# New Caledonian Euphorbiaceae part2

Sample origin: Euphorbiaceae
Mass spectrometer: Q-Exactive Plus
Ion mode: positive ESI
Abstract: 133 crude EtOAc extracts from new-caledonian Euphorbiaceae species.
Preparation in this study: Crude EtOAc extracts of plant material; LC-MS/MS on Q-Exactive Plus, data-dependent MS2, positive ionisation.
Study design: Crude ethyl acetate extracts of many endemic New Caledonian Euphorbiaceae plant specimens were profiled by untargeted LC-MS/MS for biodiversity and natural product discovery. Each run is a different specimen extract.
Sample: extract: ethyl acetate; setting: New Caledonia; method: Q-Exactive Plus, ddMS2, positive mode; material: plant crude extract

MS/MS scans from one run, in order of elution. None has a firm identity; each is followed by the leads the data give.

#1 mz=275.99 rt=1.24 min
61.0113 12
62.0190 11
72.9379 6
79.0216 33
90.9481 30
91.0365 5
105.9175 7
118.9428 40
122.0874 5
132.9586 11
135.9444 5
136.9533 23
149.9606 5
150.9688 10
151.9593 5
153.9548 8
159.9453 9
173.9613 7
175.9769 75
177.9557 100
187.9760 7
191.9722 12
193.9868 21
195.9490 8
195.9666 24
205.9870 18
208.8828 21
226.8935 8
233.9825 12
Reads as inorganic or metal-containing ion.

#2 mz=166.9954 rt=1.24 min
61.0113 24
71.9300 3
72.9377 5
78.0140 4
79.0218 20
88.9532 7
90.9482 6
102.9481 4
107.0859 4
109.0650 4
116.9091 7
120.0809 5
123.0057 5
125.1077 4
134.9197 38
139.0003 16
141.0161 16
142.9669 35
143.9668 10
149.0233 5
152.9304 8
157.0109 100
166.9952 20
No annotation.

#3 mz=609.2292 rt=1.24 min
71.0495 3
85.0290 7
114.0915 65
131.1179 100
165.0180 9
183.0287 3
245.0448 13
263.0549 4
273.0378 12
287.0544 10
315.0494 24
Low-mass fragments fit 131.1179 C6H15N2O+, 114.0915 C6H12NO+, 85.0290 C4H5O2+.

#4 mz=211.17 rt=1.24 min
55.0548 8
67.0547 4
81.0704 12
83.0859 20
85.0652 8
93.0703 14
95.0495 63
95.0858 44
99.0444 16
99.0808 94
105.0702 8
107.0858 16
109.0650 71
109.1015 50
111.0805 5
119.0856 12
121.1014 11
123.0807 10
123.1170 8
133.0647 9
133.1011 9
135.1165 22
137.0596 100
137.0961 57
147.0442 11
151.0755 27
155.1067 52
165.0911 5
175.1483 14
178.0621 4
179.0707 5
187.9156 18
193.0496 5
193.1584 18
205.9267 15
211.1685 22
Low-mass fragments fit 155.1067 C9H15O2+, 137.0961 C9H13O+, 123.1170 C9H15+, 123.0807 C8H11O+, 121.1014 C9H13+, 111.0805 C7H11O+, 109.1015 C8H13+, 109.0650 C7H9O+, 107.0858 C8H11+, 99.0808 C6H11O+, 99.0444 C5H7O2+, 95.0858 C7H11+, 95.0495 C6H7O+, 93.0703 C7H9+, 85.0652 C5H9O+, 83.0859 C6H11+, 81.0704 C6H9+, 55.0548 C4H7+.

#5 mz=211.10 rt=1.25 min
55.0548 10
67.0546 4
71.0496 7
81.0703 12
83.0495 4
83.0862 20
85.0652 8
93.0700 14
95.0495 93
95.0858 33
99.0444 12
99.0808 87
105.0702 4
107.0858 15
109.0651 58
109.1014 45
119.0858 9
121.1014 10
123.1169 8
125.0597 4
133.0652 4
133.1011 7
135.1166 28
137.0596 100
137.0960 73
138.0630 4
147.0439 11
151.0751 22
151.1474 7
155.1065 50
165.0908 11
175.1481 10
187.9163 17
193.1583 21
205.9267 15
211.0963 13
Low-mass fragments fit 135.1166 C10H15+, 133.1011 C10H13+, 123.1169 C9H15+, 121.1014 C9H13+, 119.0858 C9H11+, 109.1014 C8H13+, 107.0858 C8H11+, 95.0858 C7H11+, 93.0700 C7H9+, 83.0862 C6H11+, 81.0703 C6H9+, 55.0548 C4H7+.

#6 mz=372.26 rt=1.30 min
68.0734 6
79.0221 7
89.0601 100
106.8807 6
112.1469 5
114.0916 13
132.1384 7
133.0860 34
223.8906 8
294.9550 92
Low-mass fragments fit 133.0860 C6H13O3+, 132.1384 C7H18NO+, 114.0916 C6H12NO+, 89.0601 C4H9O2+. Possible markers: 133.0860 (polyethylene glycol unit), 89.0601 (polyethylene glycol unit).

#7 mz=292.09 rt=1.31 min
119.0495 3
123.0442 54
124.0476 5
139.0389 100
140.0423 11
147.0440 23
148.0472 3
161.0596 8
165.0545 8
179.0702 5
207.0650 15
[M+H]+ of C15H14O6, probably epicatechin, Oc1cc(O)c2c(c1)OC(c1ccc(O)c(O)c1)C(O)C2. Likely class: Flavonoids. What was isolated is the M+1 isotope of that ion.

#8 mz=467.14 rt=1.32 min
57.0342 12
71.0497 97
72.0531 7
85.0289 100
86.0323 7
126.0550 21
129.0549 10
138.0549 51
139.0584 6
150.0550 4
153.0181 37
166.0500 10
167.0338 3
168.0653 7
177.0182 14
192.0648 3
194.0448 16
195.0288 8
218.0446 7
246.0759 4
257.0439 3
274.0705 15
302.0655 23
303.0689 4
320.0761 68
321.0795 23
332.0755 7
Low-mass fragments fit 138.0549 C7H8NO2+, 129.0549 C6H9O3+, 126.0550 C6H8NO2+, 85.0289 C4H5O2+, 71.0497 C4H7O+.

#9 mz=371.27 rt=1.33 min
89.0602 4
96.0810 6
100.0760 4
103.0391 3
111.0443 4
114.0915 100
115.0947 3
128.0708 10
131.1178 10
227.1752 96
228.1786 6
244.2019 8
Low-mass fragments fit 131.1178 C6H15N2O+, 128.0708 C6H10NO2+, 114.0915 C6H12NO+, 96.0810 C6H10N+.

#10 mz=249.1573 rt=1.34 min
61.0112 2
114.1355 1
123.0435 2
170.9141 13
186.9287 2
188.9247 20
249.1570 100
Reads as inorganic or metal-containing ion.

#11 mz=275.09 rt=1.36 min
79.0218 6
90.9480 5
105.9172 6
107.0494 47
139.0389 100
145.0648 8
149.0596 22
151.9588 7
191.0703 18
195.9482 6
Low-mass fragments fit 139.0389 C7H7O3+, 107.0494 C7H7O+.

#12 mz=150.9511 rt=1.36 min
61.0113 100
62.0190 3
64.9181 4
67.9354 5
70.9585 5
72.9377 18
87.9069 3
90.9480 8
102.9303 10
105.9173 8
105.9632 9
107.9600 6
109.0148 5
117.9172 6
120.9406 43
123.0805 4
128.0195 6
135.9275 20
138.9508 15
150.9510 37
Reads as inorganic or metal-containing ion. A better scan would help confirm this.

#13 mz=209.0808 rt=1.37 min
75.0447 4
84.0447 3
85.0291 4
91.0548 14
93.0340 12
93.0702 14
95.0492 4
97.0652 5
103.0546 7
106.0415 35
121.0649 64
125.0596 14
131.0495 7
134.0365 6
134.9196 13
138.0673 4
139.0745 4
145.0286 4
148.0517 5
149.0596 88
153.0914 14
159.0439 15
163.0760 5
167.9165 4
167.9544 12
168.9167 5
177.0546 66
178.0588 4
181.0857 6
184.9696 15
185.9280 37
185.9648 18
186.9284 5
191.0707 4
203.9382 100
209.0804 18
Low-mass fragments fit 153.0914 C9H13O2+, 125.0596 C7H9O2+, 121.0649 C8H9O+, 103.0546 C8H7+, 93.0702 C7H9+, 93.0340 C6H5O+, 91.0548 C7H7+.

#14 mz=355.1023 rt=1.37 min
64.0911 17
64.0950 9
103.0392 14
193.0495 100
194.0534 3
Low-mass fragments fit 103.0392 C4H7O3+.

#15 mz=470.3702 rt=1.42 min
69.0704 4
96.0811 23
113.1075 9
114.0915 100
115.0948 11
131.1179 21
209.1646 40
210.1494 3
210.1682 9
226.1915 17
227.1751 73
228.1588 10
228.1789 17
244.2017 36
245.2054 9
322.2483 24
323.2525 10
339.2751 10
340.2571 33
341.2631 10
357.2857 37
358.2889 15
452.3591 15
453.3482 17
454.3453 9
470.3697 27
Low-mass fragments fit 131.1179 C6H15N2O+, 114.0915 C6H12NO+, 113.1075 C6H13N2+, 96.0811 C6H10N+.

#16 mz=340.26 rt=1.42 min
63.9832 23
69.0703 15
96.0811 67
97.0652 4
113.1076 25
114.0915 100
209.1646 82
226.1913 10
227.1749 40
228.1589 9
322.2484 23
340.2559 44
Low-mass fragments fit 114.0915 C6H12NO+, 113.1076 C6H13N2+, 96.0811 C6H10N+, 69.0703 C5H9+.
